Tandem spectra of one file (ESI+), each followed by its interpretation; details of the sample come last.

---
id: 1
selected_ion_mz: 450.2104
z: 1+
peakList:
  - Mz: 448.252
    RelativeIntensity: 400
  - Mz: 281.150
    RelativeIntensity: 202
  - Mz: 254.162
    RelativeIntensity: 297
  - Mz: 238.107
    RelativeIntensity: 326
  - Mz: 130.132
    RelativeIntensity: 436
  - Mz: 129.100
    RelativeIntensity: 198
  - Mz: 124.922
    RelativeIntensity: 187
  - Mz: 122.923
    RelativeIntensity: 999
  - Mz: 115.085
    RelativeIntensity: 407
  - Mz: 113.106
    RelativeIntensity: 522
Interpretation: Fragments with one fitting formula: 130.132 C6H16N3+, 115.085 C5H11N2O+, 113.106 C6H13N2+. No confident formula. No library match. Elutes at 5.1 min. CE 34.

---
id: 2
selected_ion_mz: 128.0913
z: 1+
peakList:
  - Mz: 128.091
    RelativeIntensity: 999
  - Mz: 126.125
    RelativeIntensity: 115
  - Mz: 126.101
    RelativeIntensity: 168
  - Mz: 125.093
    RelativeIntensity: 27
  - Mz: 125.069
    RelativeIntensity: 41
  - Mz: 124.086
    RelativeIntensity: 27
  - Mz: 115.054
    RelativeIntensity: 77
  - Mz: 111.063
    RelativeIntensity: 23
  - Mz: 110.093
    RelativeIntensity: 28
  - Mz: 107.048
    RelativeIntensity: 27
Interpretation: No confident formula. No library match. Elutes at 5.0 min. CE 8.

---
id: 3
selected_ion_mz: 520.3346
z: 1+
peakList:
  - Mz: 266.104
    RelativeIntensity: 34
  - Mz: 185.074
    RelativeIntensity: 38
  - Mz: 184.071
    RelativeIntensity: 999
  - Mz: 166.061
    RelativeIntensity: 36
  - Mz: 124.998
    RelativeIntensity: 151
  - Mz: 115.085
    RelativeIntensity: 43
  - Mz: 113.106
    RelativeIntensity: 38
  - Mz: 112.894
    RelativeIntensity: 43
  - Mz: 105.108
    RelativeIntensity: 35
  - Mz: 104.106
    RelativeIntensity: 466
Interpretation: Likely formula C26H50NO7P ([M+H]+, ion C26H51NO7P+). Elutes at 4.7 min. CE 39.
Assigned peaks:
  m/z 184.071 C5H15NO4P+
  m/z 124.998 C2H6O4P+
  m/z 104.106 C5H14NO+

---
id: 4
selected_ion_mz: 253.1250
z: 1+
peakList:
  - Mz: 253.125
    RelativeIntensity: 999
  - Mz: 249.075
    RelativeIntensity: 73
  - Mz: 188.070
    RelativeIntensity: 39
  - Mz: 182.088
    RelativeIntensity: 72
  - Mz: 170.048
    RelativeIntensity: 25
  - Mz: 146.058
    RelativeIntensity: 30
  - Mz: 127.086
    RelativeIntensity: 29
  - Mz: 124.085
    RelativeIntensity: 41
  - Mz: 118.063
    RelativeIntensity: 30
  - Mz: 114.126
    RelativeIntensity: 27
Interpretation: Fragments with one fitting formula: 127.086 C6H11N2O+. No confident formula. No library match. Elutes at 4.5 min. CE 18.

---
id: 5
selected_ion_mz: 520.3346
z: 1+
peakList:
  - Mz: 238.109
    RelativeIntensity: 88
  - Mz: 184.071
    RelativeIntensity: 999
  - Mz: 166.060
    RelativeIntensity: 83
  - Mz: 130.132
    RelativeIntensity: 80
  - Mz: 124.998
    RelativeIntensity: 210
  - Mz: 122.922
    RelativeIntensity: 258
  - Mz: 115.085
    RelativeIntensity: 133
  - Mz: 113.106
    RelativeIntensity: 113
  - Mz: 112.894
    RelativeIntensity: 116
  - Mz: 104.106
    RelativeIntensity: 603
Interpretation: A weak lead: LPC 18:2, C26H50NO7P, [M+H]+. Elutes at 5.0 min. CE 39.
Assigned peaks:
  m/z 184.071 C5H15NO4P+
  m/z 166.060 C5H13NO3P+
  m/z 124.998 C2H6O4P+
  m/z 104.106 C5H14NO+

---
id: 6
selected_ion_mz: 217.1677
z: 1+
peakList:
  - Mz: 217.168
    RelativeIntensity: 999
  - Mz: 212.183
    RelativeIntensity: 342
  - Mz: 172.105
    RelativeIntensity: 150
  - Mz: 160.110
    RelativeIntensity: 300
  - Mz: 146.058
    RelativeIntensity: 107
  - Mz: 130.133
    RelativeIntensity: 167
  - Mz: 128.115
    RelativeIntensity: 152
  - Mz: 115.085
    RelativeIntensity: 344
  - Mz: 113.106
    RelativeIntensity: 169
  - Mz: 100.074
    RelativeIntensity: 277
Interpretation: Fragments with one fitting formula: 160.110 C11H14N+, 113.106 C6H13N2+. No confident formula. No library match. Elutes at 4.8 min. CE 15.

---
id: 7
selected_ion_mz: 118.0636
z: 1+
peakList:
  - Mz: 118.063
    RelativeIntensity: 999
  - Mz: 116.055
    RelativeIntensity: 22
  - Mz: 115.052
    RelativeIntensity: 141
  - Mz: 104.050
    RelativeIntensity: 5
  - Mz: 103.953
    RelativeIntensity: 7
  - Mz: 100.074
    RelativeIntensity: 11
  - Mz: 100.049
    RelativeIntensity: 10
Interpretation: Ion formula C8H8N+; adduct and structure open. Possibly formed in the source. Elutes at 4.9 min. CE 7.

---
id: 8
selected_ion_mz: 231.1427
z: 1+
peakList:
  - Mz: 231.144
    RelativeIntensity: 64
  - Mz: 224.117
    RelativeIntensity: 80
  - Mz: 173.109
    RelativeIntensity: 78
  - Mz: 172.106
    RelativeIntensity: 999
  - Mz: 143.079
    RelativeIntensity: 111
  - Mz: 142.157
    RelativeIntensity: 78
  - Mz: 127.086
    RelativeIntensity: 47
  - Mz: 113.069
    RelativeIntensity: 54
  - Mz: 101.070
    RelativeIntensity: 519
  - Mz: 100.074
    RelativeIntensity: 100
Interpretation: Fragments with one fitting formula: 172.106 C7H14N3O2+, 101.070 C4H9N2O+. Tentative formulas, best first: C9H19N4O3+ (53% of fragment height). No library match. Elutes at 4.5 min. CE 16.

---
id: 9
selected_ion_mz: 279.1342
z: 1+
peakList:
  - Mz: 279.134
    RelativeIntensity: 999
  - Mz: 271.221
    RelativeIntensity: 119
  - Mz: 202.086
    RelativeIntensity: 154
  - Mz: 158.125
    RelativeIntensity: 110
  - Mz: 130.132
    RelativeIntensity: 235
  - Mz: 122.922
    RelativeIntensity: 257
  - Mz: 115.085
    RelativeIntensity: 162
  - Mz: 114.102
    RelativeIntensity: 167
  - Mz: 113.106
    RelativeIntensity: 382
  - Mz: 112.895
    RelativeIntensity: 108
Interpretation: Fragments with one fitting formula: 115.085 C5H11N2O+, 113.106 C6H13N2+. No confident formula. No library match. Elutes at 5.3 min. CE 20.

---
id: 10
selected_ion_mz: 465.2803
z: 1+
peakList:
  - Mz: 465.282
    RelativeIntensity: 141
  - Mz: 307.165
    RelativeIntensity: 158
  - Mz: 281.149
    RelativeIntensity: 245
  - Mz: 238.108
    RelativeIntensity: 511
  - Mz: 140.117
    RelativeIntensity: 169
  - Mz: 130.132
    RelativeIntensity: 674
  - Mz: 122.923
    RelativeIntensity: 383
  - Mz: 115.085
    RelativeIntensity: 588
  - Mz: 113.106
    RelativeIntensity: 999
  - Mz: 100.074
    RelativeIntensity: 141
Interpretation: Fragments with one fitting formula: 140.117 C7H14N3+, 130.132 C6H16N3+, 115.085 C5H11N2O+, 113.106 C6H13N2+. No confident formula. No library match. Elutes at 5.2 min. CE 35.

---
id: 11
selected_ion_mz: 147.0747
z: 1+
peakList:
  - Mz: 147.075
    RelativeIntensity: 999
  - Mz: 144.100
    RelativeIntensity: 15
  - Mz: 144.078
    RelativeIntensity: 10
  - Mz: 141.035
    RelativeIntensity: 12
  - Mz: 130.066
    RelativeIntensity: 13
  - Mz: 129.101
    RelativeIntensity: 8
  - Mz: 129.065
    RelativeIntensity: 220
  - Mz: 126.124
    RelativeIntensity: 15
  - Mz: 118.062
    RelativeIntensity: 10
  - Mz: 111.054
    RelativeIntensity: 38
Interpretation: Likely formula C5H10N2O3 ([M+H]+, ion C5H11N2O3+). Elutes at 4.5 min. CE 9.3.
Assigned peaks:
  m/z 147.075 C5H11N2O3+ precursor
  m/z 129.065 C5H9N2O2+
  m/z 111.054 C5H7N2O+

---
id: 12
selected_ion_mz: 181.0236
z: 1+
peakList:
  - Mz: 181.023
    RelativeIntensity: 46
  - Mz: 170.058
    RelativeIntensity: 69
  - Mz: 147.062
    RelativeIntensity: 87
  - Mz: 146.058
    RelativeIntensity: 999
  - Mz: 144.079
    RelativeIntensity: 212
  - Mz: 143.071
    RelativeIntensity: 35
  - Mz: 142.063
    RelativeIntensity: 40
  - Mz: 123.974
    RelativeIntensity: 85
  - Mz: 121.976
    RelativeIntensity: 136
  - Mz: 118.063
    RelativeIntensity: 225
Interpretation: No confident formula. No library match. Elutes at 5.0 min. CE 12.

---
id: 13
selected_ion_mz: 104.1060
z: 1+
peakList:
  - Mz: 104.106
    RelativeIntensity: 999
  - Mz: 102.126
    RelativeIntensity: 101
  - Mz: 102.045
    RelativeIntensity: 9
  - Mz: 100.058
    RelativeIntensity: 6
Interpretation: Ion formula probably C5H14NO+. Possibly formed in the source. Elutes at 5.0 min. CE 6.

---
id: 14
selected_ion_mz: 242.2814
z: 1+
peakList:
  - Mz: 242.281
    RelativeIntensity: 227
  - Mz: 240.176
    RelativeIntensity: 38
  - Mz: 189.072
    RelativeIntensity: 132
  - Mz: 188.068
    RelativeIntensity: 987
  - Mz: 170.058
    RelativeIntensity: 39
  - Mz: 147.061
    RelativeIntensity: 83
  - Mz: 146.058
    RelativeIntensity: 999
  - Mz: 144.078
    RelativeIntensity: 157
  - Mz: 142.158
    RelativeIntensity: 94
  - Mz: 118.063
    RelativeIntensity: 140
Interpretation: Ion formula probably C16H36N+. The call may need more than this one scan. Much of the strong signal is not assigned to this ion. Elutes at 5.1 min. CE 17.

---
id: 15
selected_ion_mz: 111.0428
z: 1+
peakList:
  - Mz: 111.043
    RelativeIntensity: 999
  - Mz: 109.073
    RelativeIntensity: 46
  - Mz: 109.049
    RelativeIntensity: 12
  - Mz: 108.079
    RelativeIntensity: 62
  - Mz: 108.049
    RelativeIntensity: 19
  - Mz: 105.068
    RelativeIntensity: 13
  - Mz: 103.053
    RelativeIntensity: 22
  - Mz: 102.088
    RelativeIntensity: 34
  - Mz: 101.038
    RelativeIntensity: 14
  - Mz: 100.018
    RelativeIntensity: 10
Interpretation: Ion formula probably C6H7O2+. Possibly formed in the source. Elutes at 4.5 min. CE 6.

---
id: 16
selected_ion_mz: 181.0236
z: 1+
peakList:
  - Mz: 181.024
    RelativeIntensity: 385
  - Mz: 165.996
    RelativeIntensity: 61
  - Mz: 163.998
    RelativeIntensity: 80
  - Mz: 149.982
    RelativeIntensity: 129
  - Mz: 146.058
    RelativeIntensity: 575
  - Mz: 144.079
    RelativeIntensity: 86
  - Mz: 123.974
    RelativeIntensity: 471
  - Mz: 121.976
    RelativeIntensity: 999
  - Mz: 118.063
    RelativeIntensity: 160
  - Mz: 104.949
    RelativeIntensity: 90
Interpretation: Losses from the precursor: CH5N to 149.982. No confident formula. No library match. Elutes at 5.1 min. CE 12.

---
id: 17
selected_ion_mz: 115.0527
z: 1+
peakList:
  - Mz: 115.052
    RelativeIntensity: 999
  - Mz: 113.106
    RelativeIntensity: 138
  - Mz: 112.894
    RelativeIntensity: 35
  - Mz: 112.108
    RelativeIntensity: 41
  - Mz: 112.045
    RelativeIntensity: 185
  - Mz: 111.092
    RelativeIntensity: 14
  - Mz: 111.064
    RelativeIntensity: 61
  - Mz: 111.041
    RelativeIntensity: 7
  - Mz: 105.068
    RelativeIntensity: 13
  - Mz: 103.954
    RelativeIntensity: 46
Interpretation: Ion formula probably C9H7+. Possibly formed in the source. Elutes at 5.0 min. CE 7.

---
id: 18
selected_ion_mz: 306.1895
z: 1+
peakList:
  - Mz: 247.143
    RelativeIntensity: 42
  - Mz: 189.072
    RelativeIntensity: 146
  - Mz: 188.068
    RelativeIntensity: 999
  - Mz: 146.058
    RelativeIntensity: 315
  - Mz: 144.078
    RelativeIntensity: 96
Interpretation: No confident formula. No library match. Elutes at 4.9 min. CE 22.

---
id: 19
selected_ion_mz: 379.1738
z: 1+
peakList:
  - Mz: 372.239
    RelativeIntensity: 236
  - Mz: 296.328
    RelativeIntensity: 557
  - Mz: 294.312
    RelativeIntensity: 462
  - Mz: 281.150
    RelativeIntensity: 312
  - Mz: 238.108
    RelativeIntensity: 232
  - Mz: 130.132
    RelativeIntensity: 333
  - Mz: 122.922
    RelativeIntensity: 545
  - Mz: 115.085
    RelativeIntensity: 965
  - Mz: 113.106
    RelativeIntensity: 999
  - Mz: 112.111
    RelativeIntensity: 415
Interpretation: Fragments with one fitting formula: 115.085 C5H11N2O+, 113.106 C6H13N2+, 112.111 C7H14N+. No confident formula. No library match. Elutes at 5.1 min. CE 28.

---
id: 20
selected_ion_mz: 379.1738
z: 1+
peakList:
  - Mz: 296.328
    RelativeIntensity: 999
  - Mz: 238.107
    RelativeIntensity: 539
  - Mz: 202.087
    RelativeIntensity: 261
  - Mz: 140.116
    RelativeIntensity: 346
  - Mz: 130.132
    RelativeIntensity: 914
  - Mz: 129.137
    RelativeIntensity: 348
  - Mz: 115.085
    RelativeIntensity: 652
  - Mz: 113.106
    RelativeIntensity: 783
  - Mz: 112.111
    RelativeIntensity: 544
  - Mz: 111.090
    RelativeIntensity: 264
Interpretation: Fragments with one fitting formula: 130.132 C6H16N3+, 129.137 C7H17N2+, 115.085 C5H11N2O+, 113.106 C6H13N2+, 112.111 C7H14N+, 111.090 C6H11N2+. No confident formula. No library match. Elutes at 5.2 min. CE 28.

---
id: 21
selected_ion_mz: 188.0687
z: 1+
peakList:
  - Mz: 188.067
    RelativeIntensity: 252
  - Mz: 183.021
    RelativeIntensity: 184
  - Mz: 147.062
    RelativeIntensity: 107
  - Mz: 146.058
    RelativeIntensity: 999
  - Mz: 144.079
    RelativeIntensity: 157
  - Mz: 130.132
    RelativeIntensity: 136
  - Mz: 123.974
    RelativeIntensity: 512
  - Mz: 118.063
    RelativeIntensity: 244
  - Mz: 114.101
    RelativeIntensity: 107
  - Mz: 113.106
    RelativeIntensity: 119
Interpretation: Ion formula C11H10NO2+; adduct and structure open. Elutes at 5.1 min. CE 13.

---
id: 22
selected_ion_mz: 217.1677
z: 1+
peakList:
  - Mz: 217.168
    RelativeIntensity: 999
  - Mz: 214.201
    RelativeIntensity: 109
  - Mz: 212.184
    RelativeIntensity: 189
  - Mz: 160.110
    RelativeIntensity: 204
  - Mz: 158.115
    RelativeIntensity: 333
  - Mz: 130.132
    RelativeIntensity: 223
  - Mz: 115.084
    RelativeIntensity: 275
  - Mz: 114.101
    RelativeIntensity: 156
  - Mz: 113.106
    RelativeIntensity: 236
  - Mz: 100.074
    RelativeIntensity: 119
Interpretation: Fragments with one fitting formula: 160.110 C11H14N+, 113.106 C6H13N2+. No confident formula. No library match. Elutes at 5.1 min. CE 15.

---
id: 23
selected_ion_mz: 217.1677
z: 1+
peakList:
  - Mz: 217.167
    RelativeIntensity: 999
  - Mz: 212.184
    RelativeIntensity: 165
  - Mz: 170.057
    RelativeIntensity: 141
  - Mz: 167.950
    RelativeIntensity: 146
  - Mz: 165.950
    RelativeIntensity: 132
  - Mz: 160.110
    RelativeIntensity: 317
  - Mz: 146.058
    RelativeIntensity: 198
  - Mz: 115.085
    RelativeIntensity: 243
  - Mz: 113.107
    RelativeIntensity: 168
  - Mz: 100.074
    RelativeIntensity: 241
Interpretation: Fragments with one fitting formula: 160.110 C11H14N+, 113.107 C6H13N2+. No confident formula. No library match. Elutes at 4.9 min. CE 15.

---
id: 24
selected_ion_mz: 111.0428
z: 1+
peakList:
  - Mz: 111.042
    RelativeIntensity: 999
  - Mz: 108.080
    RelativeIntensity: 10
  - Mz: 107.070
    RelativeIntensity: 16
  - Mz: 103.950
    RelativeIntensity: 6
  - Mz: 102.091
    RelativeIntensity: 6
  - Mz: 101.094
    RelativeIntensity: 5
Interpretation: Ion formula probably C6H7O2+. Possibly formed in the source. Elutes at 4.9 min. CE 6.

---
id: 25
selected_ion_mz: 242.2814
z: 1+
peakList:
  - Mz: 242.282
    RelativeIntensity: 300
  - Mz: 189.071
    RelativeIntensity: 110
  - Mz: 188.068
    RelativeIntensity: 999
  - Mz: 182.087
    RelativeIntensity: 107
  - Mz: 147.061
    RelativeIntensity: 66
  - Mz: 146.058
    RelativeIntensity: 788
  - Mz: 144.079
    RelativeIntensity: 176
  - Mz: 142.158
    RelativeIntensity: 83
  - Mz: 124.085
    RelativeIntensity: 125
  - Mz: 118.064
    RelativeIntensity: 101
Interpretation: Ion formula probably C16H36N+. This scan alone may not settle the call. Much of the strong signal is not assigned to this ion. Elutes at 4.6 min. CE 17.

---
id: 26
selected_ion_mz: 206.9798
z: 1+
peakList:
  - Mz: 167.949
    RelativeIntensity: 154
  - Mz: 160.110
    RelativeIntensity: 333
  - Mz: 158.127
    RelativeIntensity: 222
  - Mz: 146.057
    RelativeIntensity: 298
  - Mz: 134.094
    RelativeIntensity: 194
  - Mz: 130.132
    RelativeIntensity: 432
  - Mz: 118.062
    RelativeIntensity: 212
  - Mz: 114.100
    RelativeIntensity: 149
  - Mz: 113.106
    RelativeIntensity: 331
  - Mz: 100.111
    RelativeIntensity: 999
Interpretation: No confident formula. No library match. Elutes at 5.0 min. CE 14.

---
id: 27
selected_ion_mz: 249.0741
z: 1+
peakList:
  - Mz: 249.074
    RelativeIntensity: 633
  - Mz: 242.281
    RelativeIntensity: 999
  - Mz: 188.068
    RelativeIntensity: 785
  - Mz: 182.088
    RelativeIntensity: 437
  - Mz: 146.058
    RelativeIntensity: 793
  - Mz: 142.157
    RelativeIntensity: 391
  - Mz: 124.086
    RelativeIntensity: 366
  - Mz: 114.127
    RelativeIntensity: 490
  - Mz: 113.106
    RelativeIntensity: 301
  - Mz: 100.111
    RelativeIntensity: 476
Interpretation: Fragments with one fitting formula: 124.086 C6H10N3+, 113.106 C6H13N2+, 100.111 C6H14N+. No confident formula. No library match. Elutes at 4.5 min. CE 17.

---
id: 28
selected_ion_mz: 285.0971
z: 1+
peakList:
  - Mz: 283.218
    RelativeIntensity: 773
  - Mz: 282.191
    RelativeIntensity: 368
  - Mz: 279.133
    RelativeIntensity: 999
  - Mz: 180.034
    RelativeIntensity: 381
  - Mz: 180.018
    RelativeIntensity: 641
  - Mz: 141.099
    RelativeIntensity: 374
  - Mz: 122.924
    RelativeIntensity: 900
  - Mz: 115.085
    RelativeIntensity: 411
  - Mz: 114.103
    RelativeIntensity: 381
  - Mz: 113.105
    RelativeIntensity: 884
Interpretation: Ion formula C14H18KN2O2+; adduct and structure open. This ion alone may not settle the call. Much of the strong signal is not assigned to this ion. Elutes at 4.9 min. CE 20.

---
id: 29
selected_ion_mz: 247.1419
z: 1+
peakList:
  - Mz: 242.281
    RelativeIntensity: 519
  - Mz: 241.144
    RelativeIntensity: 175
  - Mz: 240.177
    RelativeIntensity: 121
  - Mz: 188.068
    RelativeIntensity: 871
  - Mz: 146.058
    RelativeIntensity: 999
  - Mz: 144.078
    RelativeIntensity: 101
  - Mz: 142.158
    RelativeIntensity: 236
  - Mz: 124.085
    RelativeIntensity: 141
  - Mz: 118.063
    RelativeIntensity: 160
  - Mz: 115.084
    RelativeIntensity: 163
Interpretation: Ion formula C14H19N2O2+; adduct and structure open. This scan alone may not settle the call. Elutes at 5.1 min. CE 17.
Assigned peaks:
  m/z 188.068 C11H10NO2+
  m/z 146.058 C9H8NO+
  m/z 118.063 C8H8N+

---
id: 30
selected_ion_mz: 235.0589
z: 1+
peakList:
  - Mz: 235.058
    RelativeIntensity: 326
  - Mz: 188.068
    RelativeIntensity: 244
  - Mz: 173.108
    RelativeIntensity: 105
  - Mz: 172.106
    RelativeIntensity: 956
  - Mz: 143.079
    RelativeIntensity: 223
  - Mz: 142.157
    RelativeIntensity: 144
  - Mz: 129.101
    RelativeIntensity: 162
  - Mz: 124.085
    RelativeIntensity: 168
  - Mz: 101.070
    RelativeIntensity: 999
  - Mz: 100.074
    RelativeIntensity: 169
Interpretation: Fragments with one fitting formula: 143.079 C6H11N2O2+, 124.085 C6H10N3+, 101.070 C4H9N2O+. No confident formula. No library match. Elutes at 4.5 min. CE 16.

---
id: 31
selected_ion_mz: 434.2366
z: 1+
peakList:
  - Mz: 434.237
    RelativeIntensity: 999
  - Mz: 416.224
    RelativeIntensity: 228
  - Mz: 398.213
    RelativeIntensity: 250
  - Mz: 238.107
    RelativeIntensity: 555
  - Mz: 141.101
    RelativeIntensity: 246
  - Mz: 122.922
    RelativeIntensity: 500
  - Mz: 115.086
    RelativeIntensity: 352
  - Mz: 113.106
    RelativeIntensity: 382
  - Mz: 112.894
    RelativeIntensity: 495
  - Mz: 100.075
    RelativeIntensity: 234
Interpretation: Losses from the precursor: H2O to 416.224. Fragments with one fitting formula: 115.086 C5H11N2O+, 113.106 C6H13N2+. No confident formula. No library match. Elutes at 4.8 min. CE 32.

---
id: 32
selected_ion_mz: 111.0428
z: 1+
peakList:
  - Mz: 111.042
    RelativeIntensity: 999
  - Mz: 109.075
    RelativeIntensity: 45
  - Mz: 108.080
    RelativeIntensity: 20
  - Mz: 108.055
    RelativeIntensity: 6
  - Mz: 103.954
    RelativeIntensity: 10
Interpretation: Ion formula probably C6H7O2+. Possibly formed in the source. Elutes at 5.1 min. CE 6.

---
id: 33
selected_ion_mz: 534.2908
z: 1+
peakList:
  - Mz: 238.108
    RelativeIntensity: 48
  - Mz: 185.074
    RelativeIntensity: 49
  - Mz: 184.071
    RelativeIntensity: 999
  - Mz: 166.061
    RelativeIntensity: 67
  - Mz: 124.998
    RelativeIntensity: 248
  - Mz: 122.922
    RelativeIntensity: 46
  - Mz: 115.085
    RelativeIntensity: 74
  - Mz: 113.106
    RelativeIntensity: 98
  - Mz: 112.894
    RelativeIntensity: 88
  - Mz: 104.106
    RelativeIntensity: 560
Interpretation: A weak lead: LPC 16:0, C24H50NO7P, [M+K]+. Elutes at 4.8 min. CE 40.
Assigned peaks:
  m/z 104.106 C5H14NO+

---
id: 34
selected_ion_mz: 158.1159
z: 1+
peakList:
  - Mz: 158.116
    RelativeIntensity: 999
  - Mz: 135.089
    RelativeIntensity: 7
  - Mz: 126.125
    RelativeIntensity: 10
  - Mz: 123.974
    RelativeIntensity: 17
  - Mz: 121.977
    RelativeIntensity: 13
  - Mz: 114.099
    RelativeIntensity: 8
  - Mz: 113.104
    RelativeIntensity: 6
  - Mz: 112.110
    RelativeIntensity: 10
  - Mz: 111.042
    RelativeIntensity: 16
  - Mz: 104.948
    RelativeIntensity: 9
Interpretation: Ion formula C8H16NO2+; adduct and structure open. This scan alone may not settle the call. Elutes at 5.1 min. CE 10.

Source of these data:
Species: Homo sapiens
Instrument: Agilent 6550 QTOF
Material: follicular fluid
Method: HILIC positive mode
Sample: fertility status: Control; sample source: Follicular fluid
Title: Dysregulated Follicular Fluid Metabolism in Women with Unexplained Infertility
